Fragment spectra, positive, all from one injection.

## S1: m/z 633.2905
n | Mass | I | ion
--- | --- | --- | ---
1 | 131.049 | 1.00 | C9H7O+
2 | 407.185 | 0.77 | C25H27O5+
3 | 425.196 | 0.67 | C25H29O6+
4 | 379.191 | 0.60 | C24H27O4+
5 | 103.055 | 0.53 | C8H7+
6 | 183.117 | 0.51 | C14H15+
7 | 365.174 | 0.42 | 
8 | 119.086 | 0.36 | C9H11+
9 | 157.101 | 0.36 | C12H13+
10 | 105.070 | 0.33 | C8H9+
Best ion formula, uncertain: C33H45O12+. Confidence 0.86. Collision energy 27.5.

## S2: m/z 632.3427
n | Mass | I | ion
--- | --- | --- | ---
1 | 83.050 | 1.00 | C5H7O+
2 | 482.189 | 0.73 | 
3 | 161.060 | 0.70 | C10H9O2+
4 | 500.199 | 0.65 | 
5 | 55.055 | 0.60 | C4H7+
6 | 257.081 | 0.44 | C15H13O4+
7 | 105.070 | 0.44 | C8H9+
8 | 95.050 | 0.43 | C6H7O+
9 | 464.178 | 0.39 | 
10 | 303.124 | 0.38 | C17H19O5+
Best ion formula, uncertain: C34H50NO10+. Confidence 0.60. Collision energy 27.5.

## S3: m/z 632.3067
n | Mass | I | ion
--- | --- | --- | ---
1 | 83.050 | 1.00 | C5H7O+
2 | 55.055 | 0.65 | C4H7+
3 | 437.197 | 0.44 | C26H29O6+
4 | 183.117 | 0.33 | C14H15+
5 | 171.117 | 0.31 | C13H15+
6 | 455.207 | 0.30 | C26H31O7+
7 | 131.049 | 0.28 | C9H7O+
8 | 119.086 | 0.28 | C9H11+
9 | 419.184 | 0.25 | 
10 | 157.101 | 0.25 | C12H13+
Best ion formula, uncertain: C33H46NO11+. Confidence 0.83. Collision energy 27.5.

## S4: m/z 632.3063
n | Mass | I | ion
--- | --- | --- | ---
1 | 437.196 | 1.00 | C26H29O6+
2 | 419.185 | 0.99 | 
3 | 83.050 | 0.97 | C5H7O+
4 | 55.055 | 0.60 | C4H7+
5 | 515.229 | 0.50 | C28H35O9+
6 | 401.174 | 0.49 | 
7 | 497.217 | 0.43 | C28H33O8+
8 | 171.117 | 0.39 | C13H15+
9 | 183.117 | 0.37 | C14H15+
10 | 105.070 | 0.37 | C8H9+
Best ion formula, uncertain: C33H46NO11+. Confidence 0.82. Collision energy 27.5.

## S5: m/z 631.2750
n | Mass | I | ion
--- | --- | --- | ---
1 | 83.050 | 1.00 | C5H7O+
2 | 161.060 | 0.97 | C10H9O2+
3 | 481.186 | 0.93 | C27H29O8+
4 | 257.081 | 0.80 | C15H13O4+
5 | 499.196 | 0.70 | C27H31O9+
6 | 303.123 | 0.67 | C17H19O5+
7 | 55.055 | 0.65 | C4H7+
8 | 105.070 | 0.62 | C8H9+
9 | 95.050 | 0.57 | C6H7O+
10 | 133.065 | 0.55 | C9H9O+
C33H43O12+; most likely C33H42O12 as [M+H]+. No structure assigned. Confidence 0.83. Collision energy 27.5.

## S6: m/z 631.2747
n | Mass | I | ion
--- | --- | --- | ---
1 | 83.050 | 1.00 | C5H7O+
2 | 481.186 | 0.93 | C27H29O8+
3 | 161.060 | 0.91 | C10H9O2+
4 | 499.197 | 0.71 | C27H31O9+
5 | 303.123 | 0.64 | C17H19O5+
6 | 95.050 | 0.60 | C6H7O+
7 | 55.055 | 0.54 | C4H7+
8 | 257.080 | 0.54 | 
9 | 105.070 | 0.51 | C8H9+
10 | 133.065 | 0.50 | C9H9O+
C33H43O12+; most likely C33H42O12 as [M+H]+. No structure assigned. Confidence 0.83. Collision energy 27.5.

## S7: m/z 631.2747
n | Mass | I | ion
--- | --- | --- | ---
1 | 83.050 | 1.00 | C5H7O+
2 | 481.186 | 0.93 | C27H29O8+
3 | 161.060 | 0.91 | C10H9O2+
4 | 499.197 | 0.71 | C27H31O9+
5 | 303.123 | 0.64 | C17H19O5+
6 | 95.050 | 0.60 | C6H7O+
7 | 55.055 | 0.54 | C4H7+
8 | 257.080 | 0.54 | 
9 | 105.070 | 0.51 | C8H9+
10 | 133.065 | 0.50 | C9H9O+
C33H43O12+; most likely C33H42O12 as [M+H]+. No structure assigned. Confidence 0.83. Collision energy 27.5.

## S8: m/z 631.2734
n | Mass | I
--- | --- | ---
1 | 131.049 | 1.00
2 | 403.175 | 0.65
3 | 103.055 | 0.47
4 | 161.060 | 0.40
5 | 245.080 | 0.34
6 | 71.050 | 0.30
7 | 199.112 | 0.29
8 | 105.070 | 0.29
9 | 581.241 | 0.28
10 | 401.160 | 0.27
By mass alone: 105.070 C8H9+, 103.055 C8H7+. Tentative formulas, best first: C33H43O12+ (score 0.12, explains 90%). Collision energy 27.5.

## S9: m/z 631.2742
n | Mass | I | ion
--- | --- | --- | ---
1 | 131.049 | 1.00 | C9H7O+
2 | 103.055 | 0.57 | C8H7+
3 | 425.196 | 0.54 | C25H29O6+
4 | 379.190 | 0.52 | 
5 | 407.184 | 0.47 | 
6 | 183.117 | 0.42 | C14H15+
7 | 365.175 | 0.32 | C23H25O4+
8 | 157.101 | 0.28 | C12H13+
9 | 119.086 | 0.28 | C9H11+
10 | 367.154 | 0.24 | C22H23O5+
Best ion formula, uncertain: C33H43O12+. Confidence 0.60. Collision energy 27.5.

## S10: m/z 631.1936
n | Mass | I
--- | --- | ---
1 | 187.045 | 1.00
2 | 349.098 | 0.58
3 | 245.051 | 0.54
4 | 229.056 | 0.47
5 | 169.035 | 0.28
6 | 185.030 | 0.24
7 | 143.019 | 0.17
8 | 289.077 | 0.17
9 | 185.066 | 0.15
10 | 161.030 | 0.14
No annotation. Collision energy 27.5.

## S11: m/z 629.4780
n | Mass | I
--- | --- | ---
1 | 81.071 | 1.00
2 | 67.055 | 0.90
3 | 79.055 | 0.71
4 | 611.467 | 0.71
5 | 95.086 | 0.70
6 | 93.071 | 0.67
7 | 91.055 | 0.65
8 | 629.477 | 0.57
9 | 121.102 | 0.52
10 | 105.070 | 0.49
By mass alone: 121.102 C9H13+, 105.070 C8H9+, 95.086 C7H11+, 93.071 C7H9+, 91.055 C7H7+, 81.071 C6H9+, 79.055 C6H7+. Commonly read as 91.055 (benzyl or tropylium), though other structures fit. Collision energy 27.5.

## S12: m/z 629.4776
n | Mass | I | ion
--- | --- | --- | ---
1 | 81.071 | 1.00 | C6H9+
2 | 67.055 | 0.94 | C5H7+
3 | 121.102 | 0.74 | C9H13+
4 | 93.071 | 0.70 | C7H9+
5 | 95.086 | 0.69 | C7H11+
6 | 79.055 | 0.64 | C6H7+
7 | 91.055 | 0.57 | C7H7+
8 | 335.258 | 0.50 | C21H35O3+
9 | 611.467 | 0.45 | C39H63O5+ loss of H2O
10 | 135.117 | 0.37 | C10H15+
Best ion formula, uncertain: C39H65O6+. Collision energy 27.5.

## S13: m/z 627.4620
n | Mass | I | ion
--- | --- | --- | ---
1 | 67.055 | 1.00 | C5H7+
2 | 81.071 | 0.94 | C6H9+
3 | 91.055 | 0.88 | C7H7+
4 | 79.055 | 0.84 | C6H7+
5 | 93.070 | 0.83 | C7H9+
6 | 121.101 | 0.72 | C9H13+
7 | 95.086 | 0.58 | C7H11+
8 | 105.070 | 0.53 | C8H9+
9 | 627.462 | 0.46 | precursor
10 | 107.086 | 0.42 | C8H11+
Best ion formula, uncertain: C39H63O6+. Collision energy 27.5.

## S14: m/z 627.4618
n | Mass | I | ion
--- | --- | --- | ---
1 | 67.055 | 1.00 | C5H7+
2 | 81.071 | 0.95 | C6H9+
3 | 93.070 | 0.90 | C7H9+
4 | 79.055 | 0.81 | C6H7+
5 | 121.101 | 0.79 | C9H13+
6 | 91.055 | 0.72 | C7H7+
7 | 627.462 | 0.66 | precursor
8 | 95.086 | 0.54 | C7H11+
9 | 105.070 | 0.38 | C8H9+
10 | 135.117 | 0.38 | C10H15+
Best ion formula, uncertain: C39H63O6+. Collision energy 27.5.

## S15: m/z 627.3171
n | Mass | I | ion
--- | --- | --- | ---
1 | 83.050 | 1.00 | C5H7O+
2 | 627.317 | 0.69 | precursor
3 | 55.055 | 0.69 | C4H7+
4 | 609.306 | 0.63 | C35H45O9+ loss of H2O
5 | 117.070 | 0.49 | C9H9+
6 | 171.117 | 0.48 | C13H15+
7 | 177.091 | 0.46 | C11H13O2+
8 | 213.128 | 0.42 | C15H17O+
9 | 185.133 | 0.40 | C14H17+
10 | 183.117 | 0.35 | C14H15+
C35H47O10+; most likely C35H46O10 as [M+H]+. No structure assigned. Confidence 0.84. Collision energy 27.5.

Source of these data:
Source given for the study: Melia azedarach
Mass spectrometer: Q Exactive
Data set: Reference metabolome of Melia azedarach, several tissues, redundant spectra removed
